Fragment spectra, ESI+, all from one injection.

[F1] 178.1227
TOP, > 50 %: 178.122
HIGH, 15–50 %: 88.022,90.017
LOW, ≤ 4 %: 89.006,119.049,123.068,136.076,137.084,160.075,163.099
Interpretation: Ion formula C11H16NO+; adduct and structure open. It comes off at 3.9 min.

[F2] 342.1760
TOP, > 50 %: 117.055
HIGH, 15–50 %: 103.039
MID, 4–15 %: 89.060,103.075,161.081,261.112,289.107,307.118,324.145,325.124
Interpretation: Tentatively COC(=O)COCCOCCOCCOCCOCC(=O)O or a related isomer (C13H24O9, [M+NH4]+). Likely class: Carboxylic acids and derivatives. It comes off at 3.9 min.
Peak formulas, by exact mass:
  m/z 161.081 C7H13O4+
  m/z 117.055 C5H9O3+
  m/z 103.075 C5H11O2+
  m/z 103.039 C4H7O3+
  m/z 89.060 C4H9O2+
Structure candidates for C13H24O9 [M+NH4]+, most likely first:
  0.24 COC(=O)COCCOCCOCCOCCOCC(=O)O
  0.76 other

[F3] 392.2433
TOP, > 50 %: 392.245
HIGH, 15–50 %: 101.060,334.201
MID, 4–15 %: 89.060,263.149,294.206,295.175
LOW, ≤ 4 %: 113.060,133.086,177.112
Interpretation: Ion formula probably C22H34NO5+. It comes off at 3.9 min.
Peak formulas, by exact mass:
  m/z 392.245 precursor
  m/z 334.201 C19H28NO4+
  m/z 294.206 C17H28NO3+
  m/z 113.060 C6H9O2+
  m/z 101.060 C5H9O2+

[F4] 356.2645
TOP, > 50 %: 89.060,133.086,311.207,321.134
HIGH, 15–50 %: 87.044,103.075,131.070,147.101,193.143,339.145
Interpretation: Ion C16H38NO7+, likely [M+NH4]+ of C16H34O7; structure open. Likely class: Organooxygen compounds. It comes off at 4.0 min.
Peak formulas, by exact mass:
  m/z 311.207 C14H31O7+
  m/z 193.143 C9H21O4+
  m/z 147.101 C7H15O3+
  m/z 133.086 C6H13O3+
  m/z 131.070 C6H11O3+
  m/z 103.075 C5H11O2+
  m/z 89.060 C4H9O2+
  m/z 87.044 C4H7O2+

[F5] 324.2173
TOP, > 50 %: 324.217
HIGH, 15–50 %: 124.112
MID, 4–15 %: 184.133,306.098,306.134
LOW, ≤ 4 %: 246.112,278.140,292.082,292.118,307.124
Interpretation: Ion C18H30NO4+, likely [M+H]+ of C18H29NO4; structure open. It comes off at 4.0 min.
Peak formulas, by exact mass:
  m/z 324.217 precursor
  m/z 184.133 C10H18NO2+
  m/z 124.112 C8H14N+

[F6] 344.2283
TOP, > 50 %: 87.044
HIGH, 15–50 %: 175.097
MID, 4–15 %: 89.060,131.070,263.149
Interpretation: Tentatively heptaethylene glycol, OCCOCCOCCOCCOCCOCCOCCO (C14H30O8, [M+NH4]+). It comes off at 4.0 min.
Peak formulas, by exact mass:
  m/z 263.149 C12H23O6+
  m/z 175.097 C8H15O4+
  m/z 131.070 C6H11O3+
  m/z 89.060 C4H9O2+
  m/z 87.044 C4H7O2+
Structure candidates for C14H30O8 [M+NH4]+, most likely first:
  0.52 heptaethylene glycol, OCCOCCOCCOCCOCCOCCOCCO
  0.48 other

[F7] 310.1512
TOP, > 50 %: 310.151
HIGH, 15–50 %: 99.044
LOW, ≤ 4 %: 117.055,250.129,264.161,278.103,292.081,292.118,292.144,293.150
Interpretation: Low-mass fragments fit 117.055 C5H9O3+, 99.044 C5H7O2+. It comes off at 4.1 min.

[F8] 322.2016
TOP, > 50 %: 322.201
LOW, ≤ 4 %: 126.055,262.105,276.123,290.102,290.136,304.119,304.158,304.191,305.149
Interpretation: Ion formula probably C18H28NO4+. It comes off at 4.1 min.

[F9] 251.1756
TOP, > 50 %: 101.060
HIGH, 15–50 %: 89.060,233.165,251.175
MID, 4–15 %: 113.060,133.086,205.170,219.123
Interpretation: Ion C14H23N2O2+, likely [M+H]+ of C14H22N2O2; structure open. It comes off at 4.1 min.
Peak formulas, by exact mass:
  m/z 251.175 precursor
  m/z 233.165 C14H21N2O+
  m/z 205.170 C13H21N2+
  m/z 113.060 C6H9O2+
  m/z 101.060 C5H9O2+
Structure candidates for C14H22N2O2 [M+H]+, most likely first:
  0.28 CC(C)(Cc1ncc(C2CCCCC2)[nH]1)C(=O)O
  0.72 other

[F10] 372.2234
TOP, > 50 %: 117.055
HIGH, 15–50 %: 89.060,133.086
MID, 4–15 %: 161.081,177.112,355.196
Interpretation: [M+NH4]+ of C15H30O9, probably COC(=O)COCCOCCOCCOCCOCCOCCO. Likely class: Carboxylic acids and derivatives. It comes off at 4.1 min.
Peak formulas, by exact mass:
  m/z 355.196 C15H31O9+
  m/z 177.112 C8H17O4+
  m/z 161.081 C7H13O4+
  m/z 133.086 C6H13O3+
  m/z 117.055 C5H9O3+
  m/z 89.060 C4H9O2+
Structure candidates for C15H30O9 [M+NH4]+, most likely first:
  0.73 COC(=O)COCCOCCOCCOCCOCCOCCO
  0.05 O=C(O)CCOCCOCCOCCOCCOCCOCCO
  0.22 other

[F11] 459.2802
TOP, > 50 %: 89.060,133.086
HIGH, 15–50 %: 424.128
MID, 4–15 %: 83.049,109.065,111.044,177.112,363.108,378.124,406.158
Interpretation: [M+H]+ of C20H42O11, probably decaethylene glycol, OCCOCCOCCOCCOCCOCCOCCOCCOCCOCCO. Likely class: Organooxygen compounds. It comes off at 4.1 min.
Peak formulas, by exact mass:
  m/z 177.112 C8H17O4+
  m/z 133.086 C6H13O3+
  m/z 111.044 C6H7O2+
  m/z 109.065 C7H9O+
  m/z 89.060 C4H9O2+
  m/z 83.049 C5H7O+
Structure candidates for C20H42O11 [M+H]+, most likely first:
  0.83 decaethylene glycol, OCCOCCOCCOCCOCCOCCOCCOCCOCCOCCO
  0.17 other

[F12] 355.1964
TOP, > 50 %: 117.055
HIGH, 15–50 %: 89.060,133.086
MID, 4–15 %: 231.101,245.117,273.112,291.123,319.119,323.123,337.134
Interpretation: Tentatively COC(=O)COCCOCCOCCOCCOCCOCCO or a related isomer (C15H30O9, [M+H]+). Likely class: Carboxylic acids and derivatives. It comes off at 4.1 min.
Peak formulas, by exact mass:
  m/z 133.086 C6H13O3+
  m/z 117.055 C5H9O3+
  m/z 89.060 C4H9O2+
Structure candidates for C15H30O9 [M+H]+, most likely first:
  0.27 COC(=O)COCCOCCOCCOCCOCCOCCO
  0.73 other

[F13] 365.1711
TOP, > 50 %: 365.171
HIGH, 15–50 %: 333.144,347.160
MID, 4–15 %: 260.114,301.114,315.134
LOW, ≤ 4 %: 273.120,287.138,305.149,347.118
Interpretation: Ion C18H25N2O6+, likely [M+H]+ of C18H24N2O6; structure open. It comes off at 4.1 min.
Peak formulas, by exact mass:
  m/z 365.171 precursor
  m/z 347.160 C18H23N2O5+
  m/z 333.144 C17H21N2O5+
  m/z 315.134 C17H19N2O4+
  m/z 305.149 C16H21N2O4+
  m/z 273.120 C12H19NO6+•

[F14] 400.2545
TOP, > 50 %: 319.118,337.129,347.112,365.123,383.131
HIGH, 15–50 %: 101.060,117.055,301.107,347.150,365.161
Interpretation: Ion C17H38NO9+, likely [M+NH4]+ of C17H34O9; structure open. Some main peaks are unassigned, so the spectrum may be mixed. It comes off at 4.1 min.

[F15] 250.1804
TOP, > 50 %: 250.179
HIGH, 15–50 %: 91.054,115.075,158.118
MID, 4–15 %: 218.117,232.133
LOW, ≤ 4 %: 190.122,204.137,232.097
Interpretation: Formula candidates: C15H24NO2+, score 0.93. Top candidate: [M+H]+ of C15H23NO2. Under C15H24NO2+: assigned ions: 190.122 C12H16NO+, 158.118 C8H16NO2+, 115.075 C6H11O2+, 91.054 C7H7+. It comes off at 4.1 min.

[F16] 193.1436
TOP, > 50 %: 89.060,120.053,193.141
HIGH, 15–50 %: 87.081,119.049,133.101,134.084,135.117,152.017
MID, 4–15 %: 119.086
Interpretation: Low-mass fragments fit 89.060 C4H9O2+, 87.081 C5H11O+. It comes off at 4.2 min.

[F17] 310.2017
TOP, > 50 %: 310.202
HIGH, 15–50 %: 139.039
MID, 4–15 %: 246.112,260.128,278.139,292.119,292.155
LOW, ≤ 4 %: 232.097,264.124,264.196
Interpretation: Ion formula probably C17H28NO4+. A better scan would help confirm this. It comes off at 4.2 min.

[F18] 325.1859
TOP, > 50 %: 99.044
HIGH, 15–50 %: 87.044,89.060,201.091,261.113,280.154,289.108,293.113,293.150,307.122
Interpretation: Low-mass fragments fit 99.044 C5H7O2+, 89.060 C4H9O2+, 87.044 C4H7O2+. It comes off at 4.2 min.

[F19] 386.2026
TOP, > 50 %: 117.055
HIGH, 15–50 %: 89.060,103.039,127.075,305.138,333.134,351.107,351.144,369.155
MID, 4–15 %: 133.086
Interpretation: Tentatively COC(=O)COCCOCCOCCOCCOCCOCC(=O)O or a related isomer (C15H28O10, [M+NH4]+). It comes off at 4.2 min.
Peak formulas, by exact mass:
  m/z 133.086 C6H13O3+
  m/z 127.075 C7H11O2+
  m/z 117.055 C5H9O3+
  m/z 103.039 C4H7O3+
  m/z 89.060 C4H9O2+
Structure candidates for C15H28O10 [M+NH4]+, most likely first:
  0.25 COC(=O)COCCOCCOCCOCCOCCOCC(=O)O
  0.75 other

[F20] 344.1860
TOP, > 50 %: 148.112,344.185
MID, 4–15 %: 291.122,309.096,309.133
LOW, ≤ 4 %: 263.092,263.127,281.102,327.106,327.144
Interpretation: Ion formula probably C20H26NO4+. It comes off at 4.3 min.
Peak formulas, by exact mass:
  m/z 344.185 precursor
  m/z 263.127 C15H19O4+
  m/z 148.112 C10H14N+

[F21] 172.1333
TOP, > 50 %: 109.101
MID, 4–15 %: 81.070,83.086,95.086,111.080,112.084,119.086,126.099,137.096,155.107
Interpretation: Ion C9H18NO2+, likely [M+NH4]+ of C9H14O2; structure open. It comes off at 4.3 min.
Peak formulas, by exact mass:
  m/z 155.107 C9H15O2+
  m/z 137.096 C9H13O+
  m/z 119.086 C9H11+
  m/z 111.080 C7H11O+
  m/z 109.101 C8H13+
  m/z 95.086 C7H11+
  m/z 83.086 C6H11+
  m/z 81.070 C6H9+

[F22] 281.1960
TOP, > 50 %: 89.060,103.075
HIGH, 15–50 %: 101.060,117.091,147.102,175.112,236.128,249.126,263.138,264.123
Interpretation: Formula candidates: C13H29O6+, score 0.49. Low-mass fragments fit 147.102 C7H15O3+, 117.091 C6H13O2+, 103.075 C5H11O2+, 89.060 C4H9O2+. It comes off at 4.3 min.

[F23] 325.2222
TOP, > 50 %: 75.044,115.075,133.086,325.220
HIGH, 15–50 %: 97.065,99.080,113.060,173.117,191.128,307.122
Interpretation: Low-mass fragments fit 133.086 C6H13O3+, 115.075 C6H11O2+, 113.060 C6H9O2+, 99.080 C6H11O+, 97.065 C6H9O+, 75.044 C3H7O2+. It comes off at 4.3 min.

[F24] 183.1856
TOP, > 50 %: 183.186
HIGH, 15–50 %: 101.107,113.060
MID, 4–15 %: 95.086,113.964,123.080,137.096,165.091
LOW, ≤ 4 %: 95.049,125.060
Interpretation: Ion C11H23N2+, likely [M+H]+ of C11H22N2; structure open. It comes off at 4.3 min.

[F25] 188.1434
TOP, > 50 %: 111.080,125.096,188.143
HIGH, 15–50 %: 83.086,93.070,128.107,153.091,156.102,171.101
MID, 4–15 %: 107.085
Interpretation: Low-mass fragments fit 107.085 C8H11+, 93.070 C7H9+, 83.086 C6H11+. It comes off at 4.4 min.

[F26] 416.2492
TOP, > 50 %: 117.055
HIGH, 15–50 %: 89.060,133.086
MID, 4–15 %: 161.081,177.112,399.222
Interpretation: Tentatively COC(=O)COCCOCCOCCOCCOCCOCCOCCO or a related isomer (C17H34O10, [M+NH4]+). Likely class: Carboxylic acids and derivatives. It comes off at 4.4 min.
Peak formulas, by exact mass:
  m/z 399.222 C17H35O10+
  m/z 177.112 C8H17O4+
  m/z 161.081 C7H13O4+
  m/z 133.086 C6H13O3+
  m/z 117.055 C5H9O3+
  m/z 89.060 C4H9O2+
Structure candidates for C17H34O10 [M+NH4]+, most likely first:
  0.38 COC(=O)COCCOCCOCCOCCOCCOCCOCCO
  0.62 other

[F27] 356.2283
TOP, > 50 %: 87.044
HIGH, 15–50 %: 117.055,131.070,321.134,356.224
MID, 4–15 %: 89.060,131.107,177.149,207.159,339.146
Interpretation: Ion C15H34NO8+, likely [M+NH4]+ of C15H30O8; structure open. It comes off at 4.4 min.
Peak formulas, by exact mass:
  m/z 356.224 precursor
  m/z 207.159 C10H23O4+
  m/z 177.149 C9H21O3+
  m/z 131.107 C7H15O2+
  m/z 131.070 C6H11O3+
  m/z 117.055 C5H9O3+
  m/z 89.060 C4H9O2+
  m/z 87.044 C4H7O2+

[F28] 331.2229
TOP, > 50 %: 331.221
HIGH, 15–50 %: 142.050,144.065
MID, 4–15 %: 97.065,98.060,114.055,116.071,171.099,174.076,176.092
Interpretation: Ion formula probably C16H31N2O5+. Another ion of the same compound would help confirm this. It comes off at 4.4 min.
Peak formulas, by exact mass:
  m/z 331.221 precursor
  m/z 176.092 C7H14NO4+
  m/z 174.076 C7H12NO4+
  m/z 144.065 C6H10NO3+
  m/z 142.050 C6H8NO3+
  m/z 116.071 C5H10NO2+
  m/z 114.055 C5H8NO2+
  m/z 98.060 C5H8NO+
  m/z 97.065 C6H9O+

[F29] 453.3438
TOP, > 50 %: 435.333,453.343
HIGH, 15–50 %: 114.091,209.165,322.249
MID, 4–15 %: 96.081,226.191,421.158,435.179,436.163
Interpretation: Ion formula probably C24H45N4O4+. It comes off at 4.4 min.
Peak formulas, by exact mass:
  m/z 453.343 precursor
  m/z 435.333 C24H43N4O3+
  m/z 322.249 C18H32N3O2+
  m/z 226.191 C12H24N3O+
  m/z 209.165 C12H21N2O+
  m/z 114.091 C6H12NO+
  m/z 96.081 C6H10N+

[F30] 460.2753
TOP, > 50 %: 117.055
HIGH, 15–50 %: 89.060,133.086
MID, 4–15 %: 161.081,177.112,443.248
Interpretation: [M+NH4]+ of C19H38O11, probably COC(=O)COCCOCCOCCOCCOCCOCCOCCOCCO. Likely class: Carboxylic acids and derivatives. It comes off at 4.6 min.
Peak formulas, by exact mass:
  m/z 443.248 C19H39O11+
  m/z 177.112 C8H17O4+
  m/z 161.081 C7H13O4+
  m/z 133.086 C6H13O3+
  m/z 117.055 C5H9O3+
  m/z 89.060 C4H9O2+
Structure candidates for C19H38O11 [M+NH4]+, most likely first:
  0.74 COC(=O)COCCOCCOCCOCCOCCOCCOCCOCCO
  0.05 O=C(O)CCOCCOCCOCCOCCOCCOCCOCCOCCO
  0.21 other

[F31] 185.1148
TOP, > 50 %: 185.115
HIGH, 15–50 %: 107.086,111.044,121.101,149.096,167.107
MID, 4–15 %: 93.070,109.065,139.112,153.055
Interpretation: Ion formula C8H18NaO3+; adduct and structure open. Another ion of the same compound would help confirm this. It comes off at 4.6 min.

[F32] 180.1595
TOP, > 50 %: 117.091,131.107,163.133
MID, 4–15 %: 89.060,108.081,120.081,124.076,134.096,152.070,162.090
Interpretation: Ion C8H22NO3+, likely [M+NH4]+ of C8H18O3; structure open. It comes off at 4.6 min.
Peak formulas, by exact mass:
  m/z 163.133 C8H19O3+
  m/z 131.107 C7H15O2+
  m/z 117.091 C6H13O2+
  m/z 89.060 C4H9O2+

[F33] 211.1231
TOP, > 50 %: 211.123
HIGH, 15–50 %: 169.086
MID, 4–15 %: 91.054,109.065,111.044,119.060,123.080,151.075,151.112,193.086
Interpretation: Low-mass fragments fit 119.060 C7H7N2+, 91.054 C7H7+. It comes off at 4.6 min.

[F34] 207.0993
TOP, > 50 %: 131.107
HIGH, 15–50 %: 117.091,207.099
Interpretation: Ion C10H16NaO3+, likely [M+Na]+ of C10H16O3; structure open. Another ion of the same compound would help confirm this. It comes off at 4.6 min.
Peak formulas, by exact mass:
  m/z 207.099 precursor
  m/z 131.107 C7H15O2+
  m/z 117.091 C6H13O2+

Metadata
Source given for the study: environmental samples
Instrument: Q Exactive
Preparation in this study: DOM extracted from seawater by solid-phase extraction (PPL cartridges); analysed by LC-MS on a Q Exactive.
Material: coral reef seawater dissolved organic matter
Extract: solid-phase extraction (PPL)
Setting: coral reef
Method: Q Exactive LC-MS
Dataset: DOM - Curacao Coral Reef
Tags: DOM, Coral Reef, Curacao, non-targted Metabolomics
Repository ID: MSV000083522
